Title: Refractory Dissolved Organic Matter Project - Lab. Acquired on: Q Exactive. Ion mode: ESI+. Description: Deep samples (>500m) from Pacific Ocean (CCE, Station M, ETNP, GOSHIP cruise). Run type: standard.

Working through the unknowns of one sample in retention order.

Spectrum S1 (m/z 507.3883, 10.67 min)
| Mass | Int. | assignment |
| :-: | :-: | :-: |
| 71.085 | 46 | C5H11+ |
| 85.101 | 51 | C6H13+ |
| 87.043 | 999 | C4H7O2+ |
| 268.297 | 42 |  |
| 507.382 | 38 | precursor |
Annotation: Tentatively CCCCCCCCCCCCCOCCOCCOCCOCCOCCOCCOC(C)=O or a related isomer (C27H54O8, [M+H]+). Class: Carboxylic acids and derivatives.
Chance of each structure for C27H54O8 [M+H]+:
- CCCCCCCCCCCCCOCCOCCOCCOCCOCCOCCOC(C)=O, p=61%
- none of these, p=39%

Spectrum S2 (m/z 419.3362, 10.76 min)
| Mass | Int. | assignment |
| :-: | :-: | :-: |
| 57.069 | 56 | C4H9+ |
| 71.085 | 173 | C5H11+ |
| 85.101 | 169 | C6H13+ |
| 87.043 | 999 | C4H7O2+ |
| 149.023 | 260 |  |
| 397.300 | 34 |  |
Annotation: Ion C23H47O6+, likely [M+H]+ of C23H46O6; structure open.
Chance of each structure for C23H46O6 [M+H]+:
- 2-[2-[2-(2-tridecoxyethoxy)ethoxy]ethoxy]ethyl acetate, CCCCCCCCCCCCCOCCOCCOCCOCCOC(C)=O, p=26%
- CCCCOCCOCCOCCOCCCC(=O)OCCC(C)CC(C)(C)C, p=3%
- none of these, p=71%

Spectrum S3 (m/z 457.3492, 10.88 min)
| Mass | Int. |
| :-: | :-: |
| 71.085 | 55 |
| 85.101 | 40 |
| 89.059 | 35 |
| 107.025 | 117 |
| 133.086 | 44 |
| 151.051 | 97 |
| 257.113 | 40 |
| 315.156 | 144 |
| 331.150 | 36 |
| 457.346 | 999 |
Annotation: Best ion formula, uncertain: C24H50NaO6+. Another ion of the same compound would help confirm this.

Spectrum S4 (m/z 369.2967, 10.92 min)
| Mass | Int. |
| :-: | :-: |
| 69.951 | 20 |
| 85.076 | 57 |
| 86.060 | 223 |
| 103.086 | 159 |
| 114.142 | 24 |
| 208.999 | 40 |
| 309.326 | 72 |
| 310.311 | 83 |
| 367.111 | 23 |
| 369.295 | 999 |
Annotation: Best ion formula, uncertain: C20H42NaO4+. Another ion of the same compound would help confirm this.

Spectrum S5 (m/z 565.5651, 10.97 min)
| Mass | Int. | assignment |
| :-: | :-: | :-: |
| 281.294 | 209 | C18H37N2+ |
| 282.278 | 999 | C18H36NO+ |
| 283.262 | 106 | C18H35O2+ |
| 299.304 | 222 | C18H39N2O+ |
| 309.325 | 197 | C20H41N2+ |
| 310.309 | 986 | C20H40NO+ |
| 327.335 | 203 | C20H43N2O+ |
Annotation: [M+H]+ of C36H72N2O2; probably N-[2-(hexadecanoylamino)ethyl]octadecanamide, CCCCCCCCCCCCCCCCCC(=O)NCCNC(=O)CCCCCCCCCCCCCCC or a near isomer. Class: Fatty Acyls.
Chance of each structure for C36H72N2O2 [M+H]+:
- N-[2-(hexadecanoylamino)ethyl]octadecanamide, CCCCCCCCCCCCCCCCCC(=O)NCCNC(=O)CCCCCCCCCCCCCCC, p=73%
- none of these, p=27%

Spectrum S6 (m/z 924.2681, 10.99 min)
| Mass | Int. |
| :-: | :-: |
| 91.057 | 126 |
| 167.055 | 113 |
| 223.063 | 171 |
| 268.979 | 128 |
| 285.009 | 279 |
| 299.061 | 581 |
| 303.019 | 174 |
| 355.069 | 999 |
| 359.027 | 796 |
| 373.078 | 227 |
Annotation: Reads as siloxane background ion.

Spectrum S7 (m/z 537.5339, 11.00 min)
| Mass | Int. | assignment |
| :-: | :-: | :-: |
| 281.294 | 205 | C18H37N2+ |
| 282.278 | 999 | C18H36NO+ |
| 299.305 | 210 | C18H39N2O+ |
Annotation: [M+H]+ of C34H68N2O2; probably N-[2-(hexadecanoylamino)ethyl]hexadecanamide, CCCCCCCCCCCCCCCC(=O)NCCNC(=O)CCCCCCCCCCCCCCC or a near isomer. Class: Fatty Acyls.
Chance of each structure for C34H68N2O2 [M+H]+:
- N-[2-(hexadecanoylamino)ethyl]hexadecanamide, CCCCCCCCCCCCCCCC(=O)NCCNC(=O)CCCCCCCCCCCCCCC, p=73%
- 2-hexyl-N-[2-(2-hexyldecanoylamino)ethyl]decanamide, CCCCCCCCC(CCCCCC)C(=O)NCCNC(=O)C(CCCCCC)CCCCCCCC, p=4%
- none of these, p=23%

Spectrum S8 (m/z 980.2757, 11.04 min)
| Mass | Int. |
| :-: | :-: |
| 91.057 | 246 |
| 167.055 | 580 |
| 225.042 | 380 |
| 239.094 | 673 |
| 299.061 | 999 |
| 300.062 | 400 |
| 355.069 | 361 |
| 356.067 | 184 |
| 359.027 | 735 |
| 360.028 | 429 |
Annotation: Reads as siloxane background ion.

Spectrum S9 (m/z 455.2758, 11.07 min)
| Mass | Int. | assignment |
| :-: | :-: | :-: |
| 123.116 | 14 | C9H15+ |
| 141.127 | 52 | C9H17O+ |
| 171.005 | 20 |  |
| 181.119 | 24 | C9H18NaO2+ |
| 189.015 | 14 | C8H6NaO4+ |
| 315.155 | 168 | C17H24NaO4+ |
| 329.135 | 60 | C17H22NaO5+ |
| 357.167 | 9 |  |
| 440.338 | 6 |  |
| 455.275 | 999 | precursor |
Annotation: Ion C26H40NaO5+, likely [M+Na]+ of C26H40O5; structure open. Class: Benzene and substituted derivatives.

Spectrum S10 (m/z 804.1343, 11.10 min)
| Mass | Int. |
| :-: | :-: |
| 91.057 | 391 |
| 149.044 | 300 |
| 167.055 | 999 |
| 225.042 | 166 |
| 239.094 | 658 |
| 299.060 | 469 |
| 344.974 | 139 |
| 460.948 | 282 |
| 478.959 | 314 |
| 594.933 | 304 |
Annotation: Reads as siloxane background ion.

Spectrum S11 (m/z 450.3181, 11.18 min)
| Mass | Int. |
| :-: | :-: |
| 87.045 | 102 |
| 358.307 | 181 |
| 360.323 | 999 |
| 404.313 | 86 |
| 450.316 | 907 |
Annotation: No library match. Tentative formulas, best first: C24H45NNaO5+, score 0.16.

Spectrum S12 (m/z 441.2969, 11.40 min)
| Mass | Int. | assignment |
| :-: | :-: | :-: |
| 76.039 | 20 |  |
| 103.091 | 22 |  |
| 132.943 | 21 |  |
| 224.232 | 20 |  |
| 262.769 | 19 |  |
| 301.137 | 20 |  |
| 315.154 | 208 | C17H24NaO4+ |
| 383.189 | 21 |  |
| 405.277 | 19 |  |
| 441.297 | 999 | precursor |
Annotation: Ion C26H42NaO4+, likely [M+Na]+ of C26H42O4; structure open. Class: Benzene and substituted derivatives.
Chance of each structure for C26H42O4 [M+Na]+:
- Diisononyl phthalate, CC(C)CCCCCCOC(=O)c1ccccc1C(=O)OCCCCCCC(C)C, p=30%
- Bis(3,5,5-trimethylhexyl) phthalate, CC(CCOC(=O)c1ccccc1C(=O)OCCC(C)CC(C)(C)C)CC(C)(C)C, p=4%
- none of these, p=66%

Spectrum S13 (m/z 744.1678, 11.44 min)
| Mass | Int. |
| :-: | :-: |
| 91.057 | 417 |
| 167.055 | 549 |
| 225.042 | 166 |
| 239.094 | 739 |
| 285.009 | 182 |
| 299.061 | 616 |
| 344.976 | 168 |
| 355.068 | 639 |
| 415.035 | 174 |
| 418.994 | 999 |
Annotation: Reads as siloxane background ion.

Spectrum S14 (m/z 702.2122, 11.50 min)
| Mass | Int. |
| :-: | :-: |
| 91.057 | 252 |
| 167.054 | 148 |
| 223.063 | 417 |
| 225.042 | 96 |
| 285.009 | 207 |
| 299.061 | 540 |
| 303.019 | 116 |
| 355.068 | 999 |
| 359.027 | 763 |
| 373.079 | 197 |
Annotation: Reads as siloxane background ion.

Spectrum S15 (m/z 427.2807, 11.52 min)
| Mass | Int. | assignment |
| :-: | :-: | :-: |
| 60.916 | 10 |  |
| 150.150 | 9 |  |
| 171.005 | 24 |  |
| 189.016 | 25 | C8H6NaO4+ |
| 227.268 | 9 |  |
| 301.140 | 118 | C16H22NaO4+ |
| 315.121 | 29 |  |
| 315.158 | 126 |  |
| 329.170 | 13 | C18H26NaO4+ loss of C7H14 |
| 427.281 | 999 | precursor |
Annotation: Composition C25H40NaO4+; not identified further. Class: Benzene and substituted derivatives. Another ion of the same compound would help confirm this.

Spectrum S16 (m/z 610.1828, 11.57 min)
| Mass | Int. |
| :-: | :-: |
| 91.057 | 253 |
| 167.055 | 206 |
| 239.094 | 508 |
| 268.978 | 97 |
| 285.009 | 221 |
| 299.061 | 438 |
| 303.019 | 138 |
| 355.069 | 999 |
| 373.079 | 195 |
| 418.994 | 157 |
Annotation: Reads as siloxane background ion.

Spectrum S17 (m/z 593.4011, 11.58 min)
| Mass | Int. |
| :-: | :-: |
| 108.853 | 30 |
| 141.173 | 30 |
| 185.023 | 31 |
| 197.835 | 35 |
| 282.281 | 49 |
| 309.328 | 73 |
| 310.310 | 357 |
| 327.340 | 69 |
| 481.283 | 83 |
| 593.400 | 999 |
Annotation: Composition C32H58NaO8+; not identified further. A better scan would help confirm this.

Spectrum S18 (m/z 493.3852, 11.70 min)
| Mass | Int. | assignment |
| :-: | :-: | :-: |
| 81.940 | 11 |  |
| 81.951 | 10 |  |
| 85.963 | 10 |  |
| 275.286 | 11 |  |
| 277.294 | 10 |  |
| 358.813 | 12 |  |
| 361.700 | 10 |  |
| 381.258 | 51 | C20H38NaO5+ |
| 433.363 | 309 | C26H50NaO3+ loss of C2H4O2 |
| 493.385 | 999 | precursor |
Annotation: Best ion formula, uncertain: C28H54NaO5+.
Chance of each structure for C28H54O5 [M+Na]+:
- 2-(2-dodecanoyloxyethoxy)ethyl dodecanoate, CCCCCCCCCCCC(=O)OCCOCCOC(=O)CCCCCCCCCCC, p=20%
- none of these, p=80%

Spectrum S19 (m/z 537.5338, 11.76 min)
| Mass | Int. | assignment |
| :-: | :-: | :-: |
| 281.294 | 239 | C18H37N2+ |
| 282.278 | 999 | C18H36NO+ |
| 299.304 | 316 | C18H39N2O+ |
Annotation: [M+H]+ of C34H68N2O2; probably N-[2-(hexadecanoylamino)ethyl]hexadecanamide, CCCCCCCCCCCCCCCC(=O)NCCNC(=O)CCCCCCCCCCCCCCC or a near isomer. Class: Fatty Acyls.
Chance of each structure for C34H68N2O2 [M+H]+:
- N-[2-(hexadecanoylamino)ethyl]hexadecanamide, CCCCCCCCCCCCCCCC(=O)NCCNC(=O)CCCCCCCCCCCCCCC, p=73%
- 2-hexyl-N-[2-(2-hexyldecanoylamino)ethyl]decanamide, CCCCCCCCC(CCCCCC)C(=O)NCCNC(=O)C(CCCCCC)CCCCCCCC, p=4%
- none of these, p=23%

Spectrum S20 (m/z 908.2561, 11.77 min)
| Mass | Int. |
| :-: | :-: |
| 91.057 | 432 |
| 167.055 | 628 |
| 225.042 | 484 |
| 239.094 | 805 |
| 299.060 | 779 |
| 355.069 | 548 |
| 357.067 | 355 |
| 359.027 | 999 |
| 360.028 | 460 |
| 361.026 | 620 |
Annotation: Reads as siloxane background ion.

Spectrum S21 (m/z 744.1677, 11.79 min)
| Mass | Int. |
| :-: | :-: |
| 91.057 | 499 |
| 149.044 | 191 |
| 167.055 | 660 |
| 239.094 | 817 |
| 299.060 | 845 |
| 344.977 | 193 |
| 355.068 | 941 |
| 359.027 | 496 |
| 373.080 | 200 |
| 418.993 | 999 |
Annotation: Reads as siloxane background ion.

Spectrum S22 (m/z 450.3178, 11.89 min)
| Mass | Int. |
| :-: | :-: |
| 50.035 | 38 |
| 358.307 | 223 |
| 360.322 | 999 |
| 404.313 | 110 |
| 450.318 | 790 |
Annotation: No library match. Tentative formulas, best first: C24H45NNaO5+, score 0.13.

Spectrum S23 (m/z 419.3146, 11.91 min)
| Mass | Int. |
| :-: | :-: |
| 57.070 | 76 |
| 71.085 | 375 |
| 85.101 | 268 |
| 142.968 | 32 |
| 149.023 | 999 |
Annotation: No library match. Tentative formulas, best first: C26H43O4+, score 0.87. The first would be C26H42O4 as [M+H]+. Assuming C26H43O4+: fragment formulas: 149.023 C8H5O3+, 85.101 C6H13+, 71.085 C5H11+, 57.070 C4H9+.

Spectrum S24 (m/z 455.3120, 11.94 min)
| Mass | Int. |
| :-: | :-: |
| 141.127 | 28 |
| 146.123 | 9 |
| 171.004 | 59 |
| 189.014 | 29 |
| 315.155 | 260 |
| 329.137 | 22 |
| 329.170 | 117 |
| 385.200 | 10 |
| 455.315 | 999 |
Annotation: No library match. Tentative formulas, best first: C22H48O7P+, score 0.60; C27H44NaO4+, score 0.12. The first would be C22H47O7P as [M+H]+. Assuming C22H48O7P+: assigned ions: 329.170 C13H30O7P+, 315.155 C12H28O7P+, 189.014 C3H10O7P+, 171.004 C3H8O6P+, 141.127 C9H17O+.

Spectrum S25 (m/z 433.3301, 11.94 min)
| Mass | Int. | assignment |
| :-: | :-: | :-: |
| 57.069 | 110 | C4H9+ |
| 71.085 | 470 | C5H11+ |
| 85.101 | 458 | C6H13+ |
| 149.023 | 999 | C8H5O3+ |
| 167.033 | 90 | C8H7O4+ |
| 411.388 | 30 |  |
Annotation: Ion C27H45O4+, likely [M+H]+ of C27H44O4; structure open. Class: Benzene and substituted derivatives.
Chance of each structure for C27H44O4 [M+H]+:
- CC(C)CCCCCCCOC(=O)c1ccccc1C(=O)OCCCCCCC(C)C, p=14%
- 2-O-decyl 1-O-nonyl benzene-1,2-dicarboxylate, CCCCCCCCCCOC(=O)c1ccccc1C(=O)OCCCCCCCCC, p=9%
- none of these, p=77%

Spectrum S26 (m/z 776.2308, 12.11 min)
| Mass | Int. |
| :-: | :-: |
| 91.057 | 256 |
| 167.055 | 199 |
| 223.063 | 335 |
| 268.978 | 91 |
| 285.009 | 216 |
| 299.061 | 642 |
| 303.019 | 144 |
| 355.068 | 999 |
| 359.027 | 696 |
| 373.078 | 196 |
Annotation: Reads as siloxane background ion.

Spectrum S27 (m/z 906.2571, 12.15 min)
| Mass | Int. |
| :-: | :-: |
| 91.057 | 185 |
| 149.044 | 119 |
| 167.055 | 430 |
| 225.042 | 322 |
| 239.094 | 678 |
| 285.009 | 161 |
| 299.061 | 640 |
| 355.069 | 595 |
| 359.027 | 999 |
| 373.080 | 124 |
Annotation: Reads as siloxane background ion.

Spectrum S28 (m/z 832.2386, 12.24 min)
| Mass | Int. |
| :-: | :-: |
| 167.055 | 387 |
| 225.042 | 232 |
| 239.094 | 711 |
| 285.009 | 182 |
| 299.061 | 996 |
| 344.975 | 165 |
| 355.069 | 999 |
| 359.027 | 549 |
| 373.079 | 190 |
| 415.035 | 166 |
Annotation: Reads as siloxane background ion.

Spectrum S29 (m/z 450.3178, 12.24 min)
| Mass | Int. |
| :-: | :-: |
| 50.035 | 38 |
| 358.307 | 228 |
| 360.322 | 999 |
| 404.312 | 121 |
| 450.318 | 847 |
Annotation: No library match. Tentative formulas, best first: C24H45NNaO5+, score 0.17. Precursor loses CH2O2 to 404.312.

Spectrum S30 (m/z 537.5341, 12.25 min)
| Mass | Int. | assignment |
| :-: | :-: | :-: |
| 281.294 | 235 | C18H37N2+ |
| 282.278 | 999 | C18H36NO+ |
| 299.304 | 306 | C18H39N2O+ |
Annotation: [M+H]+ of C34H68N2O2; probably N-[2-(hexadecanoylamino)ethyl]hexadecanamide, CCCCCCCCCCCCCCCC(=O)NCCNC(=O)CCCCCCCCCCCCCCC or a near isomer. Class: Fatty Acyls.
Chance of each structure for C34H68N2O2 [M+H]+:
- N-[2-(hexadecanoylamino)ethyl]hexadecanamide, CCCCCCCCCCCCCCCC(=O)NCCNC(=O)CCCCCCCCCCCCCCC, p=73%
- 2-hexyl-N-[2-(2-hexyldecanoylamino)ethyl]decanamide, CCCCCCCCC(CCCCCC)C(=O)NCCNC(=O)C(CCCCCC)CCCCCCCC, p=4%
- none of these, p=23%
